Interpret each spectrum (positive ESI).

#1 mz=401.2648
83.049 = 39; 96.080 = 34; 97.065 = 40 "C6H9O+"; 100.112 = 189 "C6H14N+"; 109.065 = 22; 111.044 = 133 "C6H7O2+"; 114.092 = 828 "C6H12NO+"; 115.075 = 37; 119.086 = 38; 128.071 = 67 "C6H10NO2+"; 129.091 = 83 "C7H13O2+"; 146.118 = 125 "C7H16NO2+"; 179.107 = 21; 182.155 = 151 "C11H20NO+"; 203.107 = 37; 210.149 = 666 "C12H20NO2+"; 227.176 = 51 "C12H23N2O2+"; 228.160 = 115 "C12H22NO3+"; 241.192 = 51 "C13H25N2O2+"; 242.175 = 1000 "C13H24NO3+"; 245.117 = 21; 259.201 = 157 "C13H27N2O3+"; 337.213 = 121 "C18H29N2O4+ (C2H8O2 lost)"; 366.161 = 49; 369.142 = 60; 369.239 = 356 "C19H33N2O5+ (CH4O lost)"; 383.145 = 29; 401.264 = 242 "C20H37N2O6+ (precursor)"
Result: Tentatively COC(=O)CCCCCNC(=O)CCCCC(=O)NCCCCCC(=O)OC or a related isomer (C20H36N2O6, [M+H]+). RT = 6.3 min

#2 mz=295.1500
93.070 = 61 "C7H9+"; 107.085 = 72 "C8H11+"; 119.086 = 66 "C9H11+"; 123.080 = 61 "C8H11O+"; 133.101 = 72 "C10H13+"; 145.102 = 87 "C11H13+"; 147.117 = 67 "C11H15+"; 149.096 = 78 "C10H13O+"; 157.101 = 55 "C12H13+"; 161.096 = 72 "C11H13O+"; 171.117 = 58 "C13H15+"; 175.075 = 56 "C11H11O2+"; 175.112 = 91 "C12H15O+"; 179.070 = 96; 189.090 = 87 "C12H13O2+"; 189.127 = 68 "C13H17O+"; 191.106 = 105 "C10H16NaO2+"; 203.107 = 75 "C13H15O2+ (CH9NaO3 lost)"; 217.086 = 61; 217.122 = 172 "C14H17O2+ (H7NaO3 lost)"; 231.138 = 66; 233.152 = 667 "C13H22NaO2+ (CH2O3 lost)"; 235.133 = 189 "C14H19O3+ (H5NaO2 lost)"; 245.117 = 60; 249.147 = 423 "C13H22NaO3+ (CH2O2 lost)"; 263.127 = 175 "C13H20NaO4+ (CH4O lost)"; 277.141 = 430 "C14H22NaO4+ (H2O lost)"; 295.151 = 1000 "C14H24NaO5+ (precursor)"
Result: Tentative composition C14H24NaO5+. RT = 6.3 min

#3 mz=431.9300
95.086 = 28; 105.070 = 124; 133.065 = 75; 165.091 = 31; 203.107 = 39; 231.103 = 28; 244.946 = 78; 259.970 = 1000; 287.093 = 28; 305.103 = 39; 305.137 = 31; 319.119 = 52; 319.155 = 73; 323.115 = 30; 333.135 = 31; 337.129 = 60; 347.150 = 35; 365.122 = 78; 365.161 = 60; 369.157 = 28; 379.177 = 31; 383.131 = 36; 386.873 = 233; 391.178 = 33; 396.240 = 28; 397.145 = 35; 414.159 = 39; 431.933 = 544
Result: Reads as inorganic or metal-containing ion. RT = 6.3 min

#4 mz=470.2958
81.070 = 111 "C6H9+"; 87.044 = 64 "C4H7O2+"; 89.060 = 400 "C4H9O2+"; 99.044 = 1000 "C5H7O2+"; 99.081 = 223 "C6H11O+"; 107.086 = 23; 117.055 = 37; 133.086 = 377 "C6H13O3+"; 143.107 = 102 "C8H15O2+"; 159.080 = 23; 177.112 = 56 "C8H17O4+"; 215.129 = 41 "C11H19O4+"; 231.160 = 39; 269.117 = 23; 303.180 = 23; 315.122 = 50; 329.139 = 24; 329.175 = 22; 343.153 = 38; 347.149 = 45; 357.171 = 22; 371.188 = 21; 375.144 = 47; 375.184 = 21; 435.164 = 64; 435.210 = 32; 447.346 = 50; 453.268 = 126 "C21H41O10+ (NH3 lost)"
Result: Ion C21H44NO10+, likely [M+NH4]+ of C21H40O10; structure open. RT = 6.4 min

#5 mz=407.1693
83.049 = 49 "C5H7O+"; 161.097 = 50 "C11H13O+"; 171.116 = 76 "C13H15+"; 183.117 = 50 "C14H15+"; 185.097 = 55 "C13H13O+"; 199.112 = 85 "C14H15O+"; 227.108 = 55 "C15H15O2+"; 241.122 = 80 "C16H17O2+"; 255.139 = 51 "C17H19O2+"; 265.122 = 49 "C18H17O2+"; 283.134 = 139 "C18H19O3+"; 283.167 = 49; 301.144 = 88 "C18H21O4+"; 311.127 = 100 "C19H19O4+ (C2H8O4 lost)"; 311.164 = 102 "C20H23O3+ (CH4O5 lost)"; 315.131 = 96; 325.144 = 49 "C20H21O4+ (CH6O4 lost)"; 329.139 = 154 "C19H21O5+ (C2H6O3 lost)"; 329.176 = 50 "C20H25O4+ (CH2O4 lost)"; 343.154 = 135 "C20H23O5+ (CH2O2 + H2O lost)"; 347.149 = 88 "C19H23O6+ (C2H4O2 lost)"; 357.134 = 53 "C20H21O6+ (CH6O2 lost)"; 361.164 = 105 "C20H25O6+ (CH2O2 lost)"; 371.148 = 76 "C21H23O6+ (2 H2O lost)"; 375.147 = 114; 389.159 = 136 "C21H25O7+ (H2O lost)"; 389.201 = 52; 407.168 = 1000 "C21H27O8+ (precursor)"
Result: Ion C21H27O8+, likely [M+H]+ of C21H26O8; structure open. RT = 6.4 min

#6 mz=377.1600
89.060 = 118 "C4H9O2+"; 105.070 = 73 "C8H9+"; 117.055 = 138 "C5H9O3+"; 133.086 = 83 "C6H13O3+"; 135.081 = 80 "C9H11O+"; 185.097 = 75 "C13H13O+"; 185.133 = 80 "C14H17+"; 195.118 = 47 "C15H15+"; 211.112 = 92 "C15H15O+"; 225.128 = 85 "C16H17O+"; 241.123 = 67 "C16H17O2+"; 243.138 = 78 "C16H19O2+"; 253.123 = 85 "C17H17O2+"; 257.119 = 84 "C16H17O3+"; 257.153 = 67 "C17H21O2+"; 267.139 = 75 "C18H19O2+"; 271.133 = 82 "C17H19O3+"; 271.170 = 69 "C18H23O2+"; 285.150 = 97 "C18H21O3+ (C2H4O4 lost)"; 299.129 = 107 "C18H19O4+ (C2H6O3 lost)"; 313.143 = 125 "C19H21O4+ (CH2O2 + H2O lost)"; 313.179 = 65; 317.139 = 73 "C18H21O5+ (C2H4O2 lost)"; 331.154 = 272 "C19H23O5+ (CH2O2 lost)"; 341.176 = 81; 359.149 = 199 "C20H23O6+ (H2O lost)"; 359.187 = 98; 377.158 = 1000 "C20H25O7+ (precursor)"
Result: Ion C20H25O7+, likely [M+H]+ of C20H24O7; structure open. RT = 6.4 min

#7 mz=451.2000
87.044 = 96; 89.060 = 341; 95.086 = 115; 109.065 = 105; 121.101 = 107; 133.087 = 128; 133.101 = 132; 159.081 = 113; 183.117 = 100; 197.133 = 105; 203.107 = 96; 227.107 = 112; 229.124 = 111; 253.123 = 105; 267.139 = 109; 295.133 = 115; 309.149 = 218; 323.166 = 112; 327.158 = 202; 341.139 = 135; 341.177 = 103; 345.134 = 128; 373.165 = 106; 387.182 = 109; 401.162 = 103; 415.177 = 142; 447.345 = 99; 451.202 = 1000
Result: Losses from the precursor: 2 H2O to 415.177. Small ions: 133.101 C10H13+, 133.087 C6H13O3+, 121.101 C9H13+, 95.086 C7H11+, 89.060 C4H9O2+, 87.044 C4H7O2+. RT = 6.4 min

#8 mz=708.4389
81.070 = 94 "C6H9+"; 84.044 = 80; 84.081 = 134; 86.060 = 168; 86.097 = 142; 87.044 = 211 "C4H7O2+"; 89.060 = 1000 "C4H9O2+"; 99.081 = 154 "C6H11O+"; 102.055 = 23; 110.071 = 29; 113.096 = 58 "C7H13O+"; 115.087 = 20; 116.071 = 60; 117.055 = 680 "C5H9O3+"; 120.081 = 60; 127.087 = 84; 131.071 = 26; 133.086 = 775 "C6H13O3+"; 143.081 = 26; 143.107 = 103 "C8H15O2+"; 155.082 = 62; 161.081 = 61 "C7H13O4+"; 171.077 = 35; 171.102 = 18; 177.112 = 173 "C8H17O4+"; 187.133 = 62 "C10H19O3+"; 231.160 = 62 "C12H23O4+"; 691.403 = 24
Result: Tentative composition C31H66NO16+. RT = 6.4 min

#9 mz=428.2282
81.070 = 166 "C6H9+"; 89.060 = 105 "C4H9O2+"; 99.081 = 156 "C6H11O+"; 117.055 = 1000 "C5H9O3+"; 120.081 = 163; 157.050 = 177 "C7H9O4+"; 171.102 = 207 "C9H15O3+"; 223.118 = 86 "C9H19O6+"; 273.112 = 114; 287.164 = 90 "C18H23O3+"; 301.144 = 86 "C18H21O4+"; 315.122 = 109 "C18H19O5+"; 315.159 = 145 "C19H23O4+"; 319.154 = 99 "C18H23O5+"; 329.175 = 90 "C20H25O4+ (CH9NO4 lost)"; 333.133 = 192 "C18H21O6+ (C3H13NO2 lost)"; 333.171 = 140 "C19H25O5+ (C2H9NO3 lost)"; 343.154 = 107 "C20H23O5+ (CH11NO3 lost)"; 347.186 = 87 "C20H27O5+ (CH7NO3 lost)"; 351.146 = 91 "C18H23O7+ (C3H11NO lost)"; 361.127 = 177; 361.167 = 110 "C20H25O6+ (CH9NO2 lost)"; 365.159 = 104 "C19H25O7+ (C2H9NO lost)"; 375.181 = 198 "C21H27O6+ (2 H2O + NH3 lost)"; 379.136 = 140; 393.147 = 194; 393.199 = 187; 411.164 = 143
Result: Ion C21H34NO8+, likely [M+NH4]+ of C21H30O8; structure open. A better scan would help confirm this. RT = 6.5 min

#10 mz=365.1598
119.086 = 184 "C9H11+"; 157.101 = 140 "C12H13+"; 171.117 = 175 "C13H15+"; 185.133 = 128 "C14H17+"; 199.112 = 157 "C14H15O+"; 213.128 = 180 "C15H17O+"; 227.108 = 120 "C15H15O2+"; 231.139 = 117 "C15H19O2+"; 241.124 = 217 "C16H17O2+"; 245.118 = 131 "C15H17O3+"; 245.154 = 115 "C16H21O2+"; 255.138 = 158 "C17H19O2+"; 257.154 = 121 "C17H21O2+"; 259.133 = 188 "C16H19O3+"; 269.118 = 129 "C17H17O3+ (C2H8O4 lost)"; 273.113 = 133 "C16H17O4+ (C3H8O3 lost)"; 287.128 = 240 "C17H19O4+ (C2H6O3 lost)"; 287.163 = 157 "C18H23O3+ (CH2O4 lost)"; 291.123 = 139 "C16H19O5+ (C3H6O2 lost)"; 301.144 = 133 "C18H21O4+ (CH2O2 + H2O lost)"; 301.180 = 157; 305.138 = 179 "C17H21O5+ (C2H4O2 lost)"; 319.154 = 172 "C18H23O5+ (CH2O2 lost)"; 329.175 = 163; 333.136 = 159 "C18H21O6+ (CH4O lost)"; 347.149 = 161 "C19H23O6+ (H2O lost)"; 347.185 = 186; 365.158 = 1000 "C19H25O7+ (precursor)"
Result: Ion C19H25O7+, likely [M+H]+ of C19H24O7; structure open. RT = 6.6 min

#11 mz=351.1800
93.070 = 276 "C7H9+"; 105.070 = 271 "C8H9+"; 119.086 = 248 "C9H11+"; 145.101 = 319 "C11H13+"; 157.101 = 378 "C12H13+"; 159.117 = 279 "C12H15+"; 171.117 = 376 "C13H15+"; 173.097 = 253 "C12H13O+"; 185.133 = 313 "C14H17+"; 199.112 = 338 "C14H15O+"; 203.107 = 330 "C13H15O2+"; 213.128 = 293 "C15H17O+"; 227.107 = 261; 231.102 = 325 "C14H15O3+"; 241.122 = 269 "C16H17O2+"; 245.118 = 295 "C15H17O3+"; 259.071 = 314; 259.133 = 374 "C16H19O3+ (C3H8O3 lost)"; 273.113 = 351 "C16H17O4+ (C3H10O2 lost)"; 273.147 = 400; 287.165 = 369 "C18H23O3+ (CH2O2 + H2O lost)"; 291.171 = 371; 301.143 = 312 "C18H21O4+ (CH6O2 lost)"; 315.160 = 358 "C19H23O4+ (2 H2O lost)"; 319.161 = 293; 333.132 = 349; 333.170 = 598 "C19H25O5+ (H2O lost)"; 351.180 = 1000 "C19H27O6+ (precursor)"
Result: Ion C19H27O6+, likely [M+H]+ of C19H26O6; structure open. RT = 6.6 min

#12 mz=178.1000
79.055 = 35 "C6H7+ (C2H10ClNO lost)"; 81.070 = 48 "C6H9+ (C2H8ClNO lost)"; 83.049 = 24; 83.086 = 468 "C6H11+ (C2H6ClNO lost)"; 84.081 = 15; 86.060 = 100 "C4H8NO+ (C4H9Cl lost)"; 88.076 = 20; 91.031 = 8; 97.101 = 664 "C7H13+ (CH4ClNO lost)"; 98.096 = 7; 100.076 = 78 "C5H10NO+ (C3H7Cl lost)"; 100.112 = 113 "C6H14N+ (C2H3ClO lost)"; 107.086 = 102; 124.112 = 22; 125.096 = 320; 142.123 = 96 "C8H16NO+ (HCl lost)"; 178.100 = 1000 "C8H17ClNO+ (precursor)"
Result: Tentatively 8-chlorooctanamide, NC(=O)CCCCCCCCl (C8H16ClNO, [M+H]+). RT = 6.6 min.
Candidates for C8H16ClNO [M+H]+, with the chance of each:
  8-chlorooctanamide, NC(=O)CCCCCCCCl, p=0.64
  not listed, p=0.36

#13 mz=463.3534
79.054 = 22; 81.070 = 51 "C6H9+"; 93.070 = 73 "C7H9+"; 95.085 = 27; 105.070 = 33; 107.086 = 83 "C8H11+"; 119.086 = 26; 121.102 = 54 "C9H13+"; 133.101 = 26; 135.117 = 83 "C10H15+"; 143.086 = 22; 145.102 = 30; 157.102 = 27; 159.117 = 27; 161.096 = 34; 161.133 = 63 "C12H17+"; 163.112 = 22; 180.139 = 25; 183.117 = 22; 185.133 = 50 "C14H17+"; 203.144 = 74 "C14H19O+"; 210.149 = 183 "C12H20NO2+"; 212.165 = 71 "C12H22NO2+"; 220.170 = 27; 385.165 = 48; 431.327 = 1000 "C26H43N2O3+ (CH4O lost)"; 445.184 = 29; 463.352 = 309 "C27H47N2O4+ (precursor)"
Result: Ion C27H47N2O4+, likely [M+H]+ of C27H46N2O4; structure open. RT = 6.6 min

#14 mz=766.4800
81.070 = 65 "C6H9+"; 84.045 = 52; 84.081 = 160; 86.060 = 155; 86.097 = 137; 87.044 = 1000 "C4H7O2+"; 89.060 = 916 "C4H9O2+"; 99.044 = 395 "C5H7O2+"; 99.081 = 249 "C6H11O+"; 110.071 = 26; 113.096 = 46 "C7H13O+"; 116.071 = 58; 117.055 = 66 "C5H9O3+"; 117.091 = 21; 120.081 = 78; 127.087 = 91; 131.071 = 491 "C6H11O3+"; 133.086 = 740 "C6H13O3+"; 141.102 = 21; 143.082 = 43; 143.107 = 71 "C8H15O2+"; 155.082 = 57; 171.077 = 77; 175.097 = 155 "C8H15O4+"; 177.112 = 157 "C8H17O4+"; 187.133 = 55 "C10H19O3+"; 219.123 = 23; 221.138 = 23
Result: Ion C34H72NO17+, likely [M+NH4]+ of C34H68O17; structure open. RT = 6.6 min

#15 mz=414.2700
81.070 = 97 "C6H9+"; 87.044 = 738 "C4H7O2+"; 89.060 = 903 "C4H9O2+"; 99.044 = 1000 "C5H7O2+"; 99.081 = 202 "C6H11O+"; 117.055 = 129 "C5H9O3+"; 131.070 = 249 "C6H11O3+"; 133.086 = 589 "C6H13O3+"; 143.107 = 52 "C8H15O2+"; 175.097 = 52 "C8H15O4+"; 177.112 = 153 "C8H17O4+"; 241.123 = 50; 255.138 = 51; 259.133 = 67; 273.148 = 77; 287.129 = 60; 295.153 = 72; 301.143 = 97; 319.154 = 117; 329.139 = 52; 333.170 = 86; 347.148 = 94; 351.180 = 59; 361.165 = 84; 365.160 = 85; 373.163 = 51; 379.176 = 166; 397.185 = 51
Result: Tentative composition C18H40NO9+. RT = 6.7 min

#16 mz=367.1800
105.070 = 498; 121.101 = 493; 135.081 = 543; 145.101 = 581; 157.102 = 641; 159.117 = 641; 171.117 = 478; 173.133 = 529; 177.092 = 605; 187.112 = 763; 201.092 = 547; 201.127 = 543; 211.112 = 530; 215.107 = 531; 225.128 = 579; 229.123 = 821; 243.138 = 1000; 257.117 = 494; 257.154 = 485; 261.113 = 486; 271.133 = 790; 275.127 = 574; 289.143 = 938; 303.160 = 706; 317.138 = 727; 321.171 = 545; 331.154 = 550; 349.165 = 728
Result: Likely calcium adduct ion: CaC18H31O5+. RT = 6.7 min

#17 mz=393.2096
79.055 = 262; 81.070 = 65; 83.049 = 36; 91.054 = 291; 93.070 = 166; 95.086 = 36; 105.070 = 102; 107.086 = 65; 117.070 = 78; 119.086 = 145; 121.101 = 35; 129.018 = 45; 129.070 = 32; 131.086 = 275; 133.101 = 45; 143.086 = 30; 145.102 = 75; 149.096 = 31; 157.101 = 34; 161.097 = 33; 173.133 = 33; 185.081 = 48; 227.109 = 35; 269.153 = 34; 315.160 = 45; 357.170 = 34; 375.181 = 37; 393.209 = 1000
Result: Small ions: 173.133 C13H17+, 157.101 C12H13+, 145.102 C11H13+, 143.086 C11H11+, 133.101 C10H13+, 131.086 C10H11+, 129.070 C10H9+, 121.101 C9H13+, 119.086 C9H11+, 117.070 C9H9+, 107.086 C8H11+, 105.070 C8H9+, 95.086 C7H11+, 93.070 C7H9+, 91.054 C7H7+, 81.070 C6H9+, 79.055 C6H7+. Formula candidates: C22H33O4S+ 0.49. RT = 6.7 min

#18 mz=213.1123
83.086 = 19; 93.070 = 53 "C7H9+"; 107.086 = 65 "C8H11+"; 109.101 = 46 "C8H13+"; 111.044 = 33; 111.081 = 1000 "C7H11O+"; 121.101 = 31; 125.096 = 101 "C8H13O+ (C3H4O3 lost)"; 135.081 = 40 "C9H11O+ (C2H6O3 lost)"; 137.096 = 40 "C9H13O+ (C2H4O3 lost)"; 139.076 = 20; 149.133 = 21; 153.091 = 645 "C9H13O2+ (C2H4O2 lost)"; 177.128 = 21; 181.086 = 296 "C10H13O3+ (CH4O lost)"; 195.138 = 28
Result: Ion C11H17O4+, likely [M+H]+ of C11H16O4; structure open. RT = 6.7 min

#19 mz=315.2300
81.070 = 421 "C6H9+"; 95.085 = 358 "C7H11+"; 99.055 = 358 "C4H7N2O+"; 101.071 = 1000 "C4H9N2O+"; 109.101 = 231 "C8H13+"; 111.081 = 427 "C7H11O+"; 119.081 = 231 "C4H11N2O2+"; 135.080 = 302 "C9H11O+"; 145.062 = 146 "C5H9N2O3+"; 149.060 = 273 "C9H9O2+"; 149.097 = 224 "C10H13O+"; 153.091 = 404 "C9H13O2+"; 159.117 = 234 "C12H15+"; 163.075 = 296 "C10H11O2+"; 177.092 = 371; 181.086 = 478; 187.111 = 144 "C13H15O+"; 195.102 = 232; 205.086 = 269; 205.122 = 253 "C13H17O2+"; 214.181 = 261 "C12H24NO2+"; 223.096 = 143; 265.107 = 227; 279.207 = 394 "C16H27N2O2+ (2 H2O lost)"; 280.190 = 915 "C16H26NO3+ (H2O + NH3 lost)"; 297.216 = 883 "C16H29N2O3+ (H2O lost)"; 298.201 = 564 "C16H28NO4+ (NH3 lost)"; 315.227 = 612 "C16H31N2O4+ (precursor)"
Result: Tentative composition C16H31N2O4+. A better scan would help confirm this. RT = 6.8 min

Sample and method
Source given for the study: environmental samples
Instrument: Q Exactive
Preparation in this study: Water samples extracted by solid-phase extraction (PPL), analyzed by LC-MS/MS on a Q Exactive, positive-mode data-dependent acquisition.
Extract: solid-phase extraction (PPL)
Setting: coral reef, Moorea
Material: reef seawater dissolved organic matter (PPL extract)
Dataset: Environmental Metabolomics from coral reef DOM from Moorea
